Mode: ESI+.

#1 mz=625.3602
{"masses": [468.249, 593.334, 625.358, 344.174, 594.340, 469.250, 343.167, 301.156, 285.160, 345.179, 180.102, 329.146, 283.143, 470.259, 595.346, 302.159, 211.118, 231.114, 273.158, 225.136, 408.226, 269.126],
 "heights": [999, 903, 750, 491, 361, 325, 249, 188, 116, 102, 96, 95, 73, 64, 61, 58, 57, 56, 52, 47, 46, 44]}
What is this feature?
C34H49N4O7+; most likely C34H48N4O7 as [M+H]+. No structure assigned. This scan alone may not settle the call. Confidence 0.87. Elutes at 3.5 min.
Assigned peaks: m/z 180.102 C10H14NO2+; m/z 283.143 C17H19N2O2+; m/z 285.160 C17H21N2O2+; m/z 301.156 C20H19N3+•; m/z 343.167 C22H21N3O+•; m/z 408.226 C24H30N3O3+; m/z 468.249 C26H34N3O5+; m/z 595.346 C33H47N4O6+ loss of CH2O; m/z 625.358 C34H49N4O7+ (precursor)

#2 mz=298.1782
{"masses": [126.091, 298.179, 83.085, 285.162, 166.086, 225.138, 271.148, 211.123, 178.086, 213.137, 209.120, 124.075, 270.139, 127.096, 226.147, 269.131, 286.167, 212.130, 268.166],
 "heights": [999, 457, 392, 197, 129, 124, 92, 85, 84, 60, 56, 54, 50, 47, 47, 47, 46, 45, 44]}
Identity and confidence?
Best ion formula, uncertain: C17H25NNaO2+. This scan alone may not settle the call. Confidence 0.70. Elutes at 3.5 min.
Assigned peaks: m/z 83.085 C6H11+; m/z 124.075 C7H10NO+; m/z 126.091 C7H12NO+; m/z 166.086 C9H12NO2+; m/z 178.086 C10H12NO2+; m/z 268.166 C16H23NNaO+ loss of CH2O; m/z 298.179 C17H25NNaO2+ (precursor)
Chance of each structure for C17H25NO2 [M+Na]+: 0.13 Menthyl anthranilate, CC1CCC(C(C)C)C(OC(=O)c2ccccc2N)C1; 0.87 not listed

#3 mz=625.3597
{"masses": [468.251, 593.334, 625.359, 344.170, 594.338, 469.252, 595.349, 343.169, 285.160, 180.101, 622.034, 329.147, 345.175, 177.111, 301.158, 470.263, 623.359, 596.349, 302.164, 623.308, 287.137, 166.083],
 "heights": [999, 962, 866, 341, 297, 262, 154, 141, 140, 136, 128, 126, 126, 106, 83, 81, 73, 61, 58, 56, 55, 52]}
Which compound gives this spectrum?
C34H49N4O7+; most likely C34H48N4O7 as [M+H]+. No structure assigned. This scan alone may not settle the call. Confidence 0.91. Elutes at 3.5 min.
Assigned peaks: m/z 180.101 C10H14NO2+; m/z 285.160 C17H21N2O2+; m/z 301.158 C22H21O+; m/z 302.164 C20H20N3+; m/z 343.169 C24H23O2+; m/z 344.170 C16H26NO7+; m/z 468.251 C31H34NO3+; m/z 470.263 C26H36N3O5+; m/z 593.334 C33H45N4O6+ loss of CH4O; m/z 595.349 C33H47N4O6+ loss of CH2O; m/z 625.359 C34H49N4O7+ (precursor)

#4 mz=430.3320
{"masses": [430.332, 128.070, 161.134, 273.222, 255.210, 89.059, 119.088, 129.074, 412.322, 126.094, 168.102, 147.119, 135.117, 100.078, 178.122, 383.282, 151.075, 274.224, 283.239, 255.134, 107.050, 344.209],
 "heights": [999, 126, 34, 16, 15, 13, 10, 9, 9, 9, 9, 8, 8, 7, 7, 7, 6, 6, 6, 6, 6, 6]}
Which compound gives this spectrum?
Best ion formula, uncertain: C27H44NO3+. Confidence 0.86. Elutes at 3.5 min.
Assigned peaks: m/z 128.070 C6H10NO2+; m/z 135.117 C10H15+; m/z 151.075 C9H11O2+; m/z 168.102 C9H14NO2+; m/z 178.122 C11H16NO+; m/z 255.210 C19H27+; m/z 430.332 C27H44NO3+ (precursor)

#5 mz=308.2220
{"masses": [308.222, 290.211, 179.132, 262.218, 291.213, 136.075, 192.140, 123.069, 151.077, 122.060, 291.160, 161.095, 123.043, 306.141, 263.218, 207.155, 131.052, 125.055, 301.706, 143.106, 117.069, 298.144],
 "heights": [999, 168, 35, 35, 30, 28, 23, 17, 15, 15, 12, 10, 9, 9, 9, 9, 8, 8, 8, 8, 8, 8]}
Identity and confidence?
C18H30NO3+; most likely C18H29NO3 as [M+H]+. No structure assigned. This scan alone may not settle the call. Confidence 0.76. Elutes at 3.5 min.
Assigned peaks: m/z 117.069 C9H9+; m/z 122.060 C7H8NO+; m/z 123.043 C7H7O2+; m/z 136.075 C8H10NO+; m/z 143.106 C8H15O2+; m/z 161.095 C11H13O+; m/z 290.211 C18H28NO2+ loss of H2O; m/z 308.222 C18H30NO3+ (precursor)
Chance of each structure for C18H29NO3 [M+H]+: 0.34 O=C(O)CC1(CN2CC3(CCCCC3)CC2=O)CCCCC1; 0.66 not listed

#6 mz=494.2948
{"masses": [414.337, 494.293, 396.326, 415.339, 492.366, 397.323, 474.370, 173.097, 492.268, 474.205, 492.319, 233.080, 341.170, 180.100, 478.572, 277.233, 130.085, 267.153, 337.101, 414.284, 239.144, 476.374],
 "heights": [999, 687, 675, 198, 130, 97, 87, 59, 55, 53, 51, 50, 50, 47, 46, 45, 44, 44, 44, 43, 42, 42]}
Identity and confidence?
Best ion formula, uncertain: C27H44NO5S+. This scan alone may not settle the call. Confidence 0.81. Elutes at 3.6 min.
Assigned peaks: m/z 233.080 C13H13O4+; m/z 396.326 C27H42NO+ loss of H2O4S; m/z 414.337 C27H44NO2+ loss of SO3; m/z 494.293 C27H44NO5S+ (precursor)

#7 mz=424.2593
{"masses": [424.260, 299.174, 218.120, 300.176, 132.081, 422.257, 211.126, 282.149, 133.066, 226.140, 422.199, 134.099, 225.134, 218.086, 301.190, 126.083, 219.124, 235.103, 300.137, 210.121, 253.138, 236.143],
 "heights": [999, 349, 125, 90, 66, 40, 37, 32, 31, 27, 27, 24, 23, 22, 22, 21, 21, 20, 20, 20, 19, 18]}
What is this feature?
Best ion formula, uncertain: C25H34N3O3+. Confidence 0.59. Elutes at 3.6 min.
Assigned peaks: m/z 132.081 C9H10N+; m/z 236.143 C17H18N+; m/z 282.149 C18H20NO2+; m/z 299.174 C18H23N2O2+; m/z 301.190 C18H25N2O2+; m/z 424.260 C25H34N3O3+ (precursor)

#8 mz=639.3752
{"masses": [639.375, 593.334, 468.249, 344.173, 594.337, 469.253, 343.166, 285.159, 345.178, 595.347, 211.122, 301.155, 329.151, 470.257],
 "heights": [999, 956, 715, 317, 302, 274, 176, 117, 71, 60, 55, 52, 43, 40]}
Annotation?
C35H51N4O7+; most likely C35H50N4O7 as [M+H]+. No structure assigned. Elutes at 3.6 min.

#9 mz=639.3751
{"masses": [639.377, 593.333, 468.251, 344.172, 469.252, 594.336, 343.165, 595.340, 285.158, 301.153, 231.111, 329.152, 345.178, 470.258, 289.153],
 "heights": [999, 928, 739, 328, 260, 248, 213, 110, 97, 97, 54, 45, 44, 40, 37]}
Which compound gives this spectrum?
C35H51N4O7+; most likely C35H50N4O7 as [M+H]+. No structure assigned. Elutes at 3.6 min.

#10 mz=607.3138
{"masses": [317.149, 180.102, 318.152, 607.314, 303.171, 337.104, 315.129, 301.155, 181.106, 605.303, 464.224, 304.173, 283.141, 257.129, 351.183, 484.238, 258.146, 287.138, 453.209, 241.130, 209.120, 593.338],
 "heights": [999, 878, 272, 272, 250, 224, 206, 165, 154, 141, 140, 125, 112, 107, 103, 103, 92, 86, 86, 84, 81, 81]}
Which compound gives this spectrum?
Best ion formula, uncertain: C33H43N4O7+. This scan alone may not settle the call. Confidence 0.76. Elutes at 3.7 min.
Assigned peaks: m/z 180.102 C10H14NO2+; m/z 257.129 C15H17N2O2+; m/z 283.141 C14H21NO5+•; m/z 287.138 C16H19N2O3+; m/z 303.171 C20H21N3+•; m/z 315.129 C12H19N4O6+; m/z 317.149 C17H21N2O4+; m/z 351.183 C22H25NO3+•; m/z 607.314 C33H43N4O7+ (precursor)

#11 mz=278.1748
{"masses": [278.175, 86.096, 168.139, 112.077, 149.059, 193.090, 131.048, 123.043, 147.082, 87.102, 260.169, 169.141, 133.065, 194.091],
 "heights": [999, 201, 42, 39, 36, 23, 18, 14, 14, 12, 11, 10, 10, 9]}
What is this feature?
The ion is C16H24NO3+. This scan alone may not settle the call. Confidence 0.96. Elutes at 3.7 min.
Assigned peaks: m/z 86.096 C5H12N+; m/z 123.043 C7H7O2+; m/z 131.048 C9H7O+; m/z 133.065 C9H9O+; m/z 149.059 C9H9O2+; m/z 168.139 C10H18NO+; m/z 278.175 C16H24NO3+ (precursor)

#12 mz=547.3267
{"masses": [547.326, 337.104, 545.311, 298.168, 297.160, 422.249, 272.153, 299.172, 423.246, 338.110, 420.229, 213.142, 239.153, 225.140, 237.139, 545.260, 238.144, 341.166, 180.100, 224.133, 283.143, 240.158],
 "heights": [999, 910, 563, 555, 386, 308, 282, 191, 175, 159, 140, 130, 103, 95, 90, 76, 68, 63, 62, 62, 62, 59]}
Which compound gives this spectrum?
Best ion formula, uncertain: C32H43N4O4+. This scan alone may not settle the call. Confidence 0.73. Elutes at 3.7 min.
Assigned peaks: m/z 237.139 C16H17N2+; m/z 238.144 C13H20NO3+; m/z 239.153 C16H19N2+; m/z 240.158 C13H22NO3+; m/z 283.143 C17H19N2O2+; m/z 297.160 C18H21N2O2+; m/z 298.168 C18H22N2O2+•; m/z 337.104 C18H15N3O4+•; m/z 420.229 C27H32O4+•; m/z 547.326 C32H43N4O4+ (precursor)

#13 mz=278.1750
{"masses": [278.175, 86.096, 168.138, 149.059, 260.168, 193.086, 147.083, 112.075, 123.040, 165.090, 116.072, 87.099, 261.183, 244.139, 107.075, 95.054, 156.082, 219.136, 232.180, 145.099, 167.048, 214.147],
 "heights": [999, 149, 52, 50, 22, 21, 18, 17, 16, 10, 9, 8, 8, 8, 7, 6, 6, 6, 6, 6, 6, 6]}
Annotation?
C16H24NO3+; most likely C16H23NO3 as [M+H]+. No structure assigned. Confidence 0.79. Elutes at 3.7 min.
Assigned peaks: m/z 86.096 C5H12N+; m/z 112.075 C6H10NO+; m/z 149.059 C9H9O2+; m/z 165.090 C10H13O2+; m/z 168.138 C10H18NO+; m/z 193.086 C11H13O3+ loss of C5H11N; m/z 278.175 C16H24NO3+ (precursor)
Chance of each structure for C16H23NO3 [M+H]+: 0.20 O=C(CCCCc1ccc(O)c(O)c1)N1CCCCC1; 0.80 not listed

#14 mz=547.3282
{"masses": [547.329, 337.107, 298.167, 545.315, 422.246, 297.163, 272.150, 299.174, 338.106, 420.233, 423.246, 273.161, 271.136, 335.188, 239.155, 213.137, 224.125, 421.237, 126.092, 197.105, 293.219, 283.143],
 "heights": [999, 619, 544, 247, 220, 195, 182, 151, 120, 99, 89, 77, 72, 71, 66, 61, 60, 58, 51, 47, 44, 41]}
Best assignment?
Best ion formula, uncertain: C32H43N4O4+. This scan alone may not settle the call. Elutes at 3.7 min.

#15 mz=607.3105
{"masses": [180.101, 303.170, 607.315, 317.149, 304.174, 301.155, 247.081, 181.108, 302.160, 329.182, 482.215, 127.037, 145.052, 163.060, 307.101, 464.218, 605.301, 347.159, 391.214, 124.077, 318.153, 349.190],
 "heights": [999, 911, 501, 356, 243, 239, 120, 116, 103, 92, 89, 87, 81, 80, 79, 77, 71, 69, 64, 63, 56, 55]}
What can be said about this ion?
C33H43N4O7+; most likely C33H42N4O7 as [M+H]+. No structure assigned. Confidence 0.72. Elutes at 3.7 min.
Assigned peaks: m/z 163.060 C6H11O5+; m/z 180.101 C10H14NO2+; m/z 181.108 C8H13N4O+; m/z 303.170 C17H23N2O3+; m/z 317.149 C17H21N2O4+; m/z 347.159 C18H23N2O5+; m/z 349.190 C22H25N2O2+; m/z 464.218 C26H30N3O5+; m/z 482.215 C27H32NO7+; m/z 607.315 C33H43N4O7+ (precursor)

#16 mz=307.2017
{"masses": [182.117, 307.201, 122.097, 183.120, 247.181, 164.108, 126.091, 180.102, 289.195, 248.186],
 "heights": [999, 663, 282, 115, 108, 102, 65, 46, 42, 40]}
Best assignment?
Best ion formula, uncertain: C17H27N2O3+. This scan alone may not settle the call. Confidence 0.84. Elutes at 3.7 min.
Assigned peaks: m/z 122.097 C8H12N+; m/z 126.091 C7H12NO+; m/z 180.102 C10H14NO2+; m/z 182.117 C10H16NO2+; m/z 307.201 C17H27N2O3+ (precursor)

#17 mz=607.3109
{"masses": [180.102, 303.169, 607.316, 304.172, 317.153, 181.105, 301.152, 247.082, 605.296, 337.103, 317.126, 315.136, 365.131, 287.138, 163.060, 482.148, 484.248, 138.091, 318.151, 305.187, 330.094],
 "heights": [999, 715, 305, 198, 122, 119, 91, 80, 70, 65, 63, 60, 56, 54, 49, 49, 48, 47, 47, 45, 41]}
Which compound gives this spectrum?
C33H43N4O7+; most likely C33H42N4O7 as [M+H]+. No structure assigned. Confidence 0.74. Elutes at 3.7 min.
Assigned peaks: m/z 138.091 C8H12NO+; m/z 180.102 C10H14NO2+; m/z 247.082 C11H11N4O3+; m/z 287.138 C16H19N2O3+; m/z 303.169 C17H23N2O3+; m/z 317.153 C22H21O2+; m/z 337.103 C15H17N2O7+; m/z 484.248 C31H34NO4+; m/z 607.316 C33H43N4O7+ (precursor)

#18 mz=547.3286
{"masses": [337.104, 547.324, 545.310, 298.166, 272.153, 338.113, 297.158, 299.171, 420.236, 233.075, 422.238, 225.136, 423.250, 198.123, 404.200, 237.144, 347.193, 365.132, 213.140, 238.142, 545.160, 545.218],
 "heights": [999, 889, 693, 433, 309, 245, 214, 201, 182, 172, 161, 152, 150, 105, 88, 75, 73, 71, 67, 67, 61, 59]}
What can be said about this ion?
Best ion formula, uncertain: C32H43N4O4+. This scan alone may not settle the call. Confidence 0.69. Elutes at 3.7 min.
Assigned peaks: m/z 198.123 C9H16N3O2+; m/z 225.136 C12H19NO3+•; m/z 238.142 C13H20NO3+; m/z 297.158 C18H21N2O2+; m/z 298.166 C18H22N2O2+•; m/z 337.104 C18H15N3O4+•; m/z 338.113 C18H16N3O4+; m/z 404.200 C29H26NO+; m/z 423.250 C25H33N3O3+•; m/z 547.324 C32H43N4O4+ (precursor)

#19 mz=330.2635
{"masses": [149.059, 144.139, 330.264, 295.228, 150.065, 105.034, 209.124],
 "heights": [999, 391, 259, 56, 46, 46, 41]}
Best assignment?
Best ion formula, uncertain: C18H36NO4+. Confidence 0.50. Elutes at 3.7 min.
Assigned peaks: m/z 105.034 C7H5O+; m/z 144.139 C8H18NO+; m/z 149.059 C9H9O2+; m/z 330.264 C18H36NO4+ (precursor)

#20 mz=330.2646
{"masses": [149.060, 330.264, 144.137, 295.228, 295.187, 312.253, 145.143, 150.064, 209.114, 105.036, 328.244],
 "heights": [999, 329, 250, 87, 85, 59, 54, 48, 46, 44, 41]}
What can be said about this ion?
The ion is C18H36NO4+. This scan alone may not settle the call. Confidence 0.94. Elutes at 3.7 min.
Assigned peaks: m/z 144.137 C8H18NO+; m/z 149.060 C9H9O2+; m/z 312.253 C18H34NO3+ loss of H2O; m/z 330.264 C18H36NO4+ (precursor)

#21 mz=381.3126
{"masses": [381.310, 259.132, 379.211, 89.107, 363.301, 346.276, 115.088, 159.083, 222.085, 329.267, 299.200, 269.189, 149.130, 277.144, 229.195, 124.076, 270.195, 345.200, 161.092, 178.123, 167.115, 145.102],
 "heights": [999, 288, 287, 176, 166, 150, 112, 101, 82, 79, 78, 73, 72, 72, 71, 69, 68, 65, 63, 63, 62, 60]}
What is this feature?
Losses from the precursor: H2O to 363.301, H2O + NH3 to 346.276. Fragments with one fitting formula: 161.092 C6H13N2O3+, 124.076 C7H10NO+, 89.107 C4H13N2+. Elutes at 3.7 min.

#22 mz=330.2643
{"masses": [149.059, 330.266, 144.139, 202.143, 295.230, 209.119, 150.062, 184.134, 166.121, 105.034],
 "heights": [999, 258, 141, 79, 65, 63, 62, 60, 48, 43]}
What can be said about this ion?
The ion is C18H36NO4+. This scan alone may not settle the call. Confidence 0.91. Elutes at 3.8 min.
Assigned peaks: m/z 105.034 C7H5O+; m/z 144.139 C8H18NO+; m/z 149.059 C9H9O2+; m/z 202.143 C10H20NO3+; m/z 330.266 C18H36NO4+ (precursor)

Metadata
Organism or sample type: Homo sapiens
Mass spectrometer: maXis
Preparation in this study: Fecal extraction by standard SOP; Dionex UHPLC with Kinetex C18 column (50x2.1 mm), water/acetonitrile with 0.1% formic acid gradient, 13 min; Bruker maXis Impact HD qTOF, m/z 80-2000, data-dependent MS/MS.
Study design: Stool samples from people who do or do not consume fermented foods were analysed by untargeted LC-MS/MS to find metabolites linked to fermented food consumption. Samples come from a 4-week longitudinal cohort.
Sample metadata: material: feces
Dataset: Danone fermentation study
